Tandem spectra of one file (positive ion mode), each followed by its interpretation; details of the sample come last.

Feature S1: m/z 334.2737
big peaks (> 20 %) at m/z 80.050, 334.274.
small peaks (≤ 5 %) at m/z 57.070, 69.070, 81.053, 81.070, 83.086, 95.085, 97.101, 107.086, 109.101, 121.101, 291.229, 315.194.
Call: Assigned ions: 95.085 C7H11+, 83.086 C6H11+, 81.070 C6H9+, 80.050 C5H6N+, 69.070 C5H9+, 57.070 C4H9+. Likely 16-pyridin-1-ium-1-ylhexadecanoic acid, O=C(O)CCCCCCCCCCCCCCC[n+]1ccccc1 or a close isomer (C21H36NO2, [M]+). (p = 0.71). It comes off at 4.3 min.
Ranked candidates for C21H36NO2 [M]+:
  16-pyridin-1-ium-1-ylhexadecanoic acid, O=C(O)CCCCCCCCCCCCCCC[n+]1ccccc1: 0.71
  something else: 0.29

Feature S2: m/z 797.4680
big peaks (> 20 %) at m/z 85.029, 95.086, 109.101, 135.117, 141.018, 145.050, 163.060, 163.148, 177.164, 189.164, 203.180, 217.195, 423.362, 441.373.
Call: Peaks explained: 441.373 C30H49O2+, 423.362 C30H47O+, 203.180 C15H23+, 141.018 C6H5O4+. [M+H]+ of C42H68O14; a weak lead is Soyasaponin III, CC1(C)CC(O)C2(C)CCC3(C)C(=CCC4C5(C)CCC(OC6OC(C(=O)O)C(O)C(O)C6OC6OC(CO)C(O)C(O)C6O)C(C)(CO)C5CCC43C)C2C1 or something close to it. (p = 0.52). It comes off at 4.4 min.
Ranked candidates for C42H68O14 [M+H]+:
  Soyasaponin III, CC1(C)CC(O)C2(C)CCC3(C)C(=CCC4C5(C)CCC(OC6OC(C(=O)O)C(O)C(O)C6OC6OC(CO)C(O)C(O)C6O)C(C)(CO)C5CCC43C)C2C1: 0.29
  something else: 0.71

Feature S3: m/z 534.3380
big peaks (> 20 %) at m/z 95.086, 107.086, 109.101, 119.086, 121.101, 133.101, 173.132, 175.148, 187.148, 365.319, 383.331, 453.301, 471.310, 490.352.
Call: Fragment formulas: 471.310 C29H43O5+, 187.148 C14H19+, 175.148 C13H19+, 173.132 C13H17+, 109.101 C8H13+, 95.086 C7H11+. Best ion formula, uncertain: C30H48NO7+. (p = 0.74). It comes off at 4.4 min.

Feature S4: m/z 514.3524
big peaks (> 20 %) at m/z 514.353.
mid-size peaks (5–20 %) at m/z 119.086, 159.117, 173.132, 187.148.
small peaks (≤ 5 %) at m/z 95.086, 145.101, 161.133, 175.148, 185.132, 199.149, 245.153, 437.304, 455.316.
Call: Best ion formula, uncertain: C31H48NO5+. A better scan would help confirm this. (p = 0.77). It comes off at 4.4 min.

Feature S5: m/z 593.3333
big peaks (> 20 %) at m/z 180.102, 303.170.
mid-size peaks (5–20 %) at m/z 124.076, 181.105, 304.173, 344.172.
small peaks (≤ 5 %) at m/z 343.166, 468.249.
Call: Peaks explained: 303.170 C17H23N2O3+, 180.102 C10H14NO2+, 124.076 C7H10NO+. [M+H]+ of C33H44N4O6; best candidate, uncertain: Urobilinogen, CCC1=C(C)C(Cc2[nH]c(Cc3[nH]c(CC4NC(=O)C(C)=C4CC)c(C)c3CCC(=O)O)c(CCC(=O)O)c2C)NC1=O. (p = 0.65). It comes off at 4.4 min.
Ranked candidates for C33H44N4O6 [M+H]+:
  Urobilinogen, CCC1=C(C)C(Cc2[nH]c(Cc3[nH]c(CC4NC(=O)C(C)=C4CC)c(C)c3CCC(=O)O)c(CCC(=O)O)c2C)NC1=O: 0.65
  CCC1=C(C)C(Cc2[nH]c(Cc3[nH]c(CC4NC(=O)C(CC)=C4C)c(C)c3CCC(=O)O)c(CCC(=O)O)c2C)NC1=O: 0.06
  something else: 0.29

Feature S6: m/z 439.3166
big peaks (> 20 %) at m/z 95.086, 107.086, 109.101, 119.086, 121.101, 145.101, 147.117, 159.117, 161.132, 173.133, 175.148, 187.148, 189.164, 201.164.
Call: Candidate ion formulas, none certain: C24H43N2O5+ 0.63. If right, neutral C24H42N2O5, [M+H]+. Under C24H43N2O5+: main product ions: 173.133 C13H17+, 95.086 C7H11+. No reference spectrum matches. It comes off at 4.4 min.

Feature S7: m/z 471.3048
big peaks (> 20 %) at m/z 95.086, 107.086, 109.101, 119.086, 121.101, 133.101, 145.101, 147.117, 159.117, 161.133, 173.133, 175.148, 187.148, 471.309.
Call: Ion C27H44NaO5+, likely [M+Na]+ of C27H44O5; structure open. Another ion of the same compound would help confirm this. (p = 0.84). It comes off at 4.3 min.

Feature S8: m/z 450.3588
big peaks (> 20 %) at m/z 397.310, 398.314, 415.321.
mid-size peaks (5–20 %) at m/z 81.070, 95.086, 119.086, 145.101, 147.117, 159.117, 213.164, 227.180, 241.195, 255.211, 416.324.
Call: Mass differences fit H2O + NH3 to 415.321. Main product ions: 415.321 C27H43O3+, 397.310 C27H41O2+. Ion C27H48NO4+, likely [M+NH4]+ of C27H44O4; structure open. (p = 0.90). It comes off at 4.4 min.
Ranked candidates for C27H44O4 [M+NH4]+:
  3beta,7alpha-Dihydroxy-5-cholestenoate, CC(CCCC(C)C1CCC2C3C(O)C=C4CC(O)CCC4(C)C3CCC12C)C(=O)O: 0.17
  CC(CCCC(C)C1CCC2C3=CCC4CC(O)CCC4(C)C3CC(O)C21C)C(=O)O (in silico): 0.03
  something else: 0.80

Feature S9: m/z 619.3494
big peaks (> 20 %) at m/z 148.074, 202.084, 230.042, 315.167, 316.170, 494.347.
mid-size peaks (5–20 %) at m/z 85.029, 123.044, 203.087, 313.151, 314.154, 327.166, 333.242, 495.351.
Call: [M+Na]+ of C33H48N4O6; best candidate, uncertain: Stercobilinogen, CCC1C(=O)NC(Cc2[nH]c(Cc3[nH]c(CC4NC(=O)C(C)C4CC)c(C)c3CCC(=O)O)c(CCC(=O)O)c2C)C1C. A better scan would help confirm this. (p = 0.66). It comes off at 4.5 min.
Ranked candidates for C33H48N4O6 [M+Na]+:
  Stercobilinogen, CCC1C(=O)NC(Cc2[nH]c(Cc3[nH]c(CC4NC(=O)C(C)C4CC)c(C)c3CCC(=O)O)c(CCC(=O)O)c2C)C1C: 0.66
  something else: 0.34

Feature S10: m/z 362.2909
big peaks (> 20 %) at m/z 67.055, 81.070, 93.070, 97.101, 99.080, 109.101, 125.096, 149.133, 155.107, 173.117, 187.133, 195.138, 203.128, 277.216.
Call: Peaks explained: 277.216 C18H29O2+, 187.133 C10H19O3+, 173.117 C9H17O3+. Ion C19H40NO5+, likely [M+NH4]+ of C19H36O5; structure open. Likely class: Fatty Acyls. (p = 0.98). It comes off at 4.5 min.

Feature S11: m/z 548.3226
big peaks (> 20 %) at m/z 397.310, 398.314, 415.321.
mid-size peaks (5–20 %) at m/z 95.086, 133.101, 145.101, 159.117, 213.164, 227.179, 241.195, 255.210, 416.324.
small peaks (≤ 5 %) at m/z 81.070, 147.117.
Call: Fragments: 227.179 C17H23+, 213.164 C16H21+, 159.117 C12H15+, 145.101 C11H13+. Ion C27H50NO8S+, likely [M+NH4]+ of C27H46O8S; structure open. It comes off at 4.4 min.

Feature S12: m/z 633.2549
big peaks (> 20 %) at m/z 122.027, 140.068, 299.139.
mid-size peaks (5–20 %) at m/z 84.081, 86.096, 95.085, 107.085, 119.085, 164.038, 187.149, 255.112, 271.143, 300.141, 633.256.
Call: Best ion formula, uncertain: C33H37N4O9+. (p = 0.53). It comes off at 4.4 min.

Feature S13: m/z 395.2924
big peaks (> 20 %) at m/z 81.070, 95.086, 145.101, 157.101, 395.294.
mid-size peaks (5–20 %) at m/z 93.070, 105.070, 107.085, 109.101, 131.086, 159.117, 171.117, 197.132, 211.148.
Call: Best ion formula, uncertain: C27H39O2+. A better scan would help confirm this. (p = 0.79). It comes off at 4.3 min.

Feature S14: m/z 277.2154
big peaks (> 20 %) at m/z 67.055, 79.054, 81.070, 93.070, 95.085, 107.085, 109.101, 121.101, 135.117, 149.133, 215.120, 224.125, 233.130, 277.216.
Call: Main product ions: 135.117 C10H15+, 107.085 C8H11+, 95.085 C7H11+, 93.070 C7H9+, 81.070 C6H9+, 67.055 C5H7+. Ion formula C18H29O2+; adduct and structure open. Likely class: Fatty Acyls. (p = 1.00). It comes off at 4.5 min.

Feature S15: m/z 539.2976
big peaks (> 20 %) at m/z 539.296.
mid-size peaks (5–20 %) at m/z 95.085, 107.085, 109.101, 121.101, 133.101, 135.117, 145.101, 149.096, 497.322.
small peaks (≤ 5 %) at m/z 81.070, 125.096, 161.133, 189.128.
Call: Low-mass fragments fit 133.101 C10H13+, 107.085 C8H11+, 95.085 C7H11+. No confident formula. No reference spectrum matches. It comes off at 4.4 min.

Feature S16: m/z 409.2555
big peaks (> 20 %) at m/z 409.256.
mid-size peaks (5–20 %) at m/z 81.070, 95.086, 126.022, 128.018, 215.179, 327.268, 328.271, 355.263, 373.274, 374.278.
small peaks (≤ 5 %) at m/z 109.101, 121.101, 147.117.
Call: Best ion formula, uncertain: C21H38NaO6+. Another ion of the same compound would help confirm this. It comes off at 4.4 min.

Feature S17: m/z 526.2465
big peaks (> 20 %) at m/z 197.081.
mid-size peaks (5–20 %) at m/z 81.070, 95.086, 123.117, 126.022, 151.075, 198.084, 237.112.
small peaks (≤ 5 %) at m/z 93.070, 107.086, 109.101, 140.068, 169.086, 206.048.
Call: Best ion formula, uncertain: C26H40NO8S+. A better scan would help confirm this. (p = 0.73). It comes off at 4.6 min.
Ranked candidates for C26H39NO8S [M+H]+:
  COc1c(O)c(C)c(CC=C(C)CCC=C(C)CCC=C(C)C(=O)NCCS(=O)(=O)O)c(O)c1OC (in silico): 0.10
  something else: 0.90

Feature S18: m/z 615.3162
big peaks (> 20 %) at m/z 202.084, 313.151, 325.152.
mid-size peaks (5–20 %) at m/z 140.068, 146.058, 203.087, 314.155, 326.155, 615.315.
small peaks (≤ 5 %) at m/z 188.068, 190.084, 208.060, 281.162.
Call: Assigned ions: 146.058 C7H9NNaO+, 140.068 C5H11NNaO2+. Likely Urobilinogen, CCC1=C(C)C(Cc2[nH]c(Cc3[nH]c(CC4NC(=O)C(C)=C4CC)c(C)c3CCC(=O)O)c(CCC(=O)O)c2C)NC1=O (C33H44N4O6, [M+Na]+). (p = 0.73). It comes off at 4.4 min.
Ranked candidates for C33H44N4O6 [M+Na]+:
  Urobilinogen, CCC1=C(C)C(Cc2[nH]c(Cc3[nH]c(CC4NC(=O)C(C)=C4CC)c(C)c3CCC(=O)O)c(CCC(=O)O)c2C)NC1=O: 0.73
  CCC1=C(C)C(Cc2[nH]c(Cc3[nH]c(CC4NC(=O)C(CC)=C4C)c(C)c3CCC(=O)O)c(CCC(=O)O)c2C)NC1=O: 0.08
  something else: 0.19

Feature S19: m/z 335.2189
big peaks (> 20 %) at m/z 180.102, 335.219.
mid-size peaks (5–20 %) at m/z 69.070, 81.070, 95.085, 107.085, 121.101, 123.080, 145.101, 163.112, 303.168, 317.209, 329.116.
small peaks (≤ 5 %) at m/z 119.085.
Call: Mass differences fit H2O to 317.209. Low-mass fragments fit 95.085 C7H11+, 81.070 C6H9+, 69.070 C5H9+. Candidate ion formulas, none certain: C15H31N2O6+ 0.24. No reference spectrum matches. It comes off at 4.5 min.

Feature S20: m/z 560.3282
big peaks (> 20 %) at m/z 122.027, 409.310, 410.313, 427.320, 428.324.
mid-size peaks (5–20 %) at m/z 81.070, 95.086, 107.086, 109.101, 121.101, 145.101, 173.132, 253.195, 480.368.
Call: Fragments: 480.368 C28H50NO5+, 145.101 C11H13+, 109.101 C8H13+, 107.086 C8H11+, 95.086 C7H11+, 81.070 C6H9+. Best ion formula, uncertain: C28H50NO8S+. It comes off at 4.4 min.

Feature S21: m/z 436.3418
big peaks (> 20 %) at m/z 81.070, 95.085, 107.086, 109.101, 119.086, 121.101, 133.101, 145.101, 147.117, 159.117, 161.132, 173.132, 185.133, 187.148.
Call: Ion formula C26H46NO4+; adduct and structure open. A better scan would help confirm this. (p = 0.98). It comes off at 4.5 min.

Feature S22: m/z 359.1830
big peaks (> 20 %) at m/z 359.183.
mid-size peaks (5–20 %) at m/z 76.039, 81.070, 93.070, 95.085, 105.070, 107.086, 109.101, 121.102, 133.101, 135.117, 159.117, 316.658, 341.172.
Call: Mass differences fit H2O to 341.172. Main product ions: 341.172 C19H26NaO4+, 107.086 C8H11+, 81.070 C6H9+. Best ion formula, uncertain: C19H28NaO5+. (p = 0.55). It comes off at 4.3 min.

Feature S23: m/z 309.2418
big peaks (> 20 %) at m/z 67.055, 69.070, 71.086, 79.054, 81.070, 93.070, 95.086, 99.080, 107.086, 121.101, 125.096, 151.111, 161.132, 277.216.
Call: Mass differences fit CH4O to 277.216. Assigned ions: 277.216 C18H29O2+, 71.086 C5H11+. A weak lead: FA 18:3;O methyl ester, C19H32O3, [M+H]+. (p = 0.62). It comes off at 4.5 min.

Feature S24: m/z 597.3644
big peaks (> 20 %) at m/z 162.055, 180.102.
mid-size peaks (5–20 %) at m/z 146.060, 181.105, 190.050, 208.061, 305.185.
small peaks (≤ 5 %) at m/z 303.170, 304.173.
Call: [M+H]+ of C33H48N4O6; best candidate, uncertain: Stercobilinogen, CCC1C(=O)NC(Cc2[nH]c(Cc3[nH]c(CC4NC(=O)C(C)C4CC)c(C)c3CCC(=O)O)c(CCC(=O)O)c2C)C1C. Likely class: Tetrapyrroles and derivatives. A better scan would help confirm this. (p = 0.67). It comes off at 4.5 min.
Ranked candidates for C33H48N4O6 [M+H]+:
  Stercobilinogen, CCC1C(=O)NC(Cc2[nH]c(Cc3[nH]c(CC4NC(=O)C(C)C4CC)c(C)c3CCC(=O)O)c(CCC(=O)O)c2C)C1C: 0.67
  something else: 0.33

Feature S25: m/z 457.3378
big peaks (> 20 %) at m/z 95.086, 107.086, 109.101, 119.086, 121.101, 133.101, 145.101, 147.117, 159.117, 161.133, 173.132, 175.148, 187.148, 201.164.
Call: Best ion formula, uncertain: C23H45N4O5+. The call may need more than this one scan. (p = 0.54). It comes off at 4.5 min.

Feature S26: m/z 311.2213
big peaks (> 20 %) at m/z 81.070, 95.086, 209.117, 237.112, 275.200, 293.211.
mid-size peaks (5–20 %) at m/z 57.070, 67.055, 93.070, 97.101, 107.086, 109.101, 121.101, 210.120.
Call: Mass differences fit H2O to 293.211, 2 H2O to 275.200. Fragment formulas: 275.200 C18H27O2+, 209.117 C12H17O3+. Ion formula C18H31O4+; adduct and structure open. (p = 1.00). It comes off at 4.5 min.

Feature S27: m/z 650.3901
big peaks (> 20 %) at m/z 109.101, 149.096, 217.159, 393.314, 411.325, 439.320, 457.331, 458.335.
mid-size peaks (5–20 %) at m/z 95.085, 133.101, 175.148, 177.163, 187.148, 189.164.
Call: Main product ions: 457.331 C29H45O4+, 411.325 C28H43O2+, 393.314 C28H41O+, 149.096 C10H13O+. Ion C35H56NO10+, likely [M+NH4]+ of C35H52O10; structure open. (p = 0.78). It comes off at 4.4 min.

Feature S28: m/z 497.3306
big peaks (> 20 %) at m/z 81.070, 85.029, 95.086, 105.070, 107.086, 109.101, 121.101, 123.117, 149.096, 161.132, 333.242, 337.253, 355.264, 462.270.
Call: Low-mass fragments fit 109.101 C8H13+, 95.086 C7H11+, 81.070 C6H9+. No confident formula. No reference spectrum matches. It comes off at 4.5 min.

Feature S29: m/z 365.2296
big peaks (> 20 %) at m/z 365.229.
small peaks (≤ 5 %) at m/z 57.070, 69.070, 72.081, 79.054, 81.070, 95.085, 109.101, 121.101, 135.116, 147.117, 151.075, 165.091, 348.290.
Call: Best ion formula, uncertain: C21H33O5+. A better scan would help confirm this. (p = 0.82). It comes off at 4.6 min.

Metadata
Species: Mus musculus
Acquired on: Q Exactive
Preparation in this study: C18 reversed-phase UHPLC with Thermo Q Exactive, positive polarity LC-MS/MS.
Study design: Untargeted metabolomics of mice exposed to sleep disruption.
Sample: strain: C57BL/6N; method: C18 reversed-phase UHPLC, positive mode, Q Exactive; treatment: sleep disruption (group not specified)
Dataset: ONR MouseStudy
Tags: Sleep disruption
